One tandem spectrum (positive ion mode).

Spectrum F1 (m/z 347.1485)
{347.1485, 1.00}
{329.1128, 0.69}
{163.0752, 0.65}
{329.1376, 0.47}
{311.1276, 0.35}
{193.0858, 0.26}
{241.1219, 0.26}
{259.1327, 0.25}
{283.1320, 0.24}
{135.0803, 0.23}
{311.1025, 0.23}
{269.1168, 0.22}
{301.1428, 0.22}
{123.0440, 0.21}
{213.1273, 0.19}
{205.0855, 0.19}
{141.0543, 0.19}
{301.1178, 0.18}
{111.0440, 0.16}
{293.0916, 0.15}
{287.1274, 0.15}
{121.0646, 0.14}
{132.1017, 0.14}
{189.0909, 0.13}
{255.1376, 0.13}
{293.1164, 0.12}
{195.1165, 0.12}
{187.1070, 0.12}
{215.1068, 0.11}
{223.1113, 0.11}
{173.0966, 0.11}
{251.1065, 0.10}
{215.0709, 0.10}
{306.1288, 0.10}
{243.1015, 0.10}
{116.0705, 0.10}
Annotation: Composition C19H23O6+; not identified further. tR 1.9 min.
Peak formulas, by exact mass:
111.0440 = C6H7O2+
121.0646 = C8H9O+
123.0440 = C7H7O2+
135.0803 = C9H11O+
141.0543 = C7H9O3+
163.0752 = C10H11O2+
173.0966 = C12H13O+
189.0909 = C12H13O2+
193.0858 = C11H13O3+
195.1165 = C15H15+
205.0855 = C12H13O3+
213.1273 = C15H17O+
215.0709 = C13H11O3+
215.1068 = C14H15O2+
223.1113 = C16H15O+
241.1219 = C16H17O2+
243.1015 = C15H15O3+
251.1065 = C17H15O2+
255.1376 = C17H19O2+
259.1327 = C16H19O3+
269.1168 = C17H17O3+
283.1320 = C18H19O3+
287.1274 = C17H19O4+
293.1164 = C19H17O3+
301.1428 = C18H21O4+
311.1276 = C19H19O4+
329.1376 = C19H21O5+
347.1485 = C19H23O6+ precursor

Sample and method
Organism or sample type: Streptomyces sp.
Instrument: Q Exactive
Method: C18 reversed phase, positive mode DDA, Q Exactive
Material: culture extract
Extract: methanol
Medium: ISP-2 agar
Time: 14 days
Title: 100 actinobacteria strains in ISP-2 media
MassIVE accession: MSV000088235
